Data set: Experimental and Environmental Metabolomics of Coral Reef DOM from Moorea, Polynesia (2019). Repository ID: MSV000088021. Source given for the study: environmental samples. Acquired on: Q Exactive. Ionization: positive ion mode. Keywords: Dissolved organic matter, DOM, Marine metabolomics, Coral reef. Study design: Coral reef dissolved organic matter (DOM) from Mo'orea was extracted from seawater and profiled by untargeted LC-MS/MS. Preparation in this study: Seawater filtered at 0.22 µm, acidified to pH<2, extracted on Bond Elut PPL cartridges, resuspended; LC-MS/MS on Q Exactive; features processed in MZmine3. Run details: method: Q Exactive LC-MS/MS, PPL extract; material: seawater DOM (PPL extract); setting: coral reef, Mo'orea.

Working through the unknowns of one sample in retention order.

dict(title=1, precMz=486.2342, precursorCharge="1+", rtSeconds=447, peakList={81.0701: (97, "C6H9+"), 87.0442: (127, "C4H7O2+"), 89.0598: (479, "C4H9O2+"), 99.0441: (999, "C5H7O2+"), 107.0856: (103, "C8H11+"), 109.0649: (116, "C7H9O+"), 133.0861: (322, "C6H13O3+"), 133.1011: (97, "C10H13+"), 135.0806: (100, "C9H11O+"), 313.1438: 127, 341.1388: (117, "C20H21O5+"), 373.1645: (142, "C21H25O6+"), 391.1769: (173, "C21H27O7+ loss of C2H9NO3"), 401.1544: 112, 419.1699: (169, "C22H27O8+ loss of CH9NO2"), 433.1767: 106, 437.1846: 165, 451.1971: (137, "C23H31O9+ loss of H2O + NH3")})
Call: C23H36NO10+; most likely C23H32O10 as [M+NH4]+. No structure assigned.

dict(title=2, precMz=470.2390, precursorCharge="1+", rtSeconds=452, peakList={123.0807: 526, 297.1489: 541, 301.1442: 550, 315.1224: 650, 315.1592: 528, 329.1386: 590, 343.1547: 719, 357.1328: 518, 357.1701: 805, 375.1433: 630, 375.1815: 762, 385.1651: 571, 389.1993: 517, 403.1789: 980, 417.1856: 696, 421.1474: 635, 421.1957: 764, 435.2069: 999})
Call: Ion formula C23H36NO9+; adduct and structure open.

dict(title=3, precMz=468.2227, rtSeconds=454, peakList={95.0856: (517, "C7H11+"), 99.0441: (693, "C5H7O2+"), 107.0856: (511, "C8H11+"), 313.1434: 482, 327.1594: (517, "C20H23O4+"), 341.1382: (486, "C20H21O5+"), 355.1538: (534, "C21H23O5+"), 373.1648: (824, "C21H25O6+ loss of C2H9NO3"), 387.1797: (774, "C22H27O6+ loss of CH7NO3"), 391.1771: (519, "C21H27O7+ loss of C2H7NO2"), 401.1544: 658, 405.1901: (502, "C22H29O7+ loss of CH5NO2"), 415.1731: 528, 415.2191: (696, "C20H33NO8+•"), 419.1693: (779, "C22H27O8+ loss of CH7NO"), 433.1778: 999, 433.2372: 627, 451.1944: 603})
Call: Ion formula C23H34NO9+; adduct and structure open.

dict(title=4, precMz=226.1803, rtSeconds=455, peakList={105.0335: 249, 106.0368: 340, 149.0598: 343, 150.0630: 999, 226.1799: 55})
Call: Ion formula C13H24NO2+; adduct and structure open. This scan alone may not settle the call. Much of the strong signal is not assigned to this ion.

dict(title=5, precMz=456.2233, precursorCharge="1+", rtSeconds=456, peakList={99.0441: (719, "C5H7O2+"), 145.1013: (746, "C11H13+"), 159.1169: (544, "C12H15+"), 283.1333: 544, 287.1285: 417, 301.1440: 467, 315.1597: (433, "C19H23O4+"), 329.1384: (609, "C19H21O5+"), 343.1543: (610, "C20H23O5+"), 347.1491: (498, "C19H23O6+"), 361.1653: (846, "C20H25O6+ loss of C2H9NO3"), 375.1808: (513, "C21H27O6+ loss of CH7NO3"), 379.1777: 435, 389.1596: (965, "C21H25O7+ loss of CH9NO2"), 403.1678: 448, 407.1725: 925, 421.1840: 999, 439.1992: 497})
Call: Ion formula C22H34NO9+; adduct and structure open.

dict(title=6, precMz=454.2438, rtSeconds=461, peakList={99.0442: (401, "C5H7O2+"), 109.0649: (398, "C7H9O+"), 299.1283: 402, 313.1438: 391, 331.1544: 417, 341.1757: (505, "C21H25O4+"), 359.1490: (504, "C20H23O6+ loss of C3H13NO2"), 359.1867: (559, "C21H27O5+ loss of C2H9NO3"), 373.2020: (540, "C22H29O5+ loss of CH7NO3"), 377.1599: (473, "C20H25O7+ loss of C3H11NO"), 387.1853: 516, 391.1701: 402, 401.1967: (604, "C23H29O6+ loss of 2 H2O + NH3"), 405.1467: 544, 405.2016: 476, 419.1662: 539, 419.2137: 999, 437.1724: 501})
Call: C23H36NO8+; most likely C23H32O8 as [M+NH4]+. No structure assigned.

dict(title=7, precMz=470.2388, precursorCharge="1+", rtSeconds=462, peakList={99.0442: (999, "C5H7O2+"), 107.0856: (505, "C8H11+"), 109.0649: (509, "C7H9O+"), 123.0805: (460, "C8H11O+"), 297.1488: 542, 301.1438: 439, 315.1596: 488, 343.1542: (576, "C20H23O5+"), 357.1700: (601, "C21H25O5+"), 375.1440: (536, "C20H23O7+ loss of C3H13NO2"), 375.1808: (515, "C21H27O6+ loss of C2H9NO3"), 385.1643: (472, "C22H25O6+ loss of CH11NO3"), 389.1964: (447, "C22H29O6+ loss of CH7NO3"), 403.1780: 716, 417.1867: 496, 421.1458: 422, 421.1938: 699, 435.2057: 849})
Call: Ion formula probably C23H36NO9+.

dict(title=8, precMz=456.2232, precursorCharge="1+", rtSeconds=462, peakList={99.0442: (569, "C5H7O2+"), 109.0649: (537, "C7H9O+"), 180.0291: (617, "C8H6NO4+"), 235.0962: (504, "C13H15O4+"), 265.1052: 789, 283.1331: 535, 301.1438: 547, 329.1386: (676, "C19H21O5+"), 343.1542: (675, "C20H23O5+"), 347.1486: (530, "C19H23O6+"), 361.1648: (834, "C20H25O6+ loss of C2H9NO3"), 374.1240: 660, 379.1773: 600, 389.1593: (899, "C21H25O7+ loss of CH9NO2"), 403.1690: 482, 407.1722: (954, "C21H27O8+ loss of CH7NO"), 421.1805: 999, 439.1983: (519, "C22H31O9+ loss of NH3")})
Call: Ion formula C22H34NO9+; adduct and structure open.
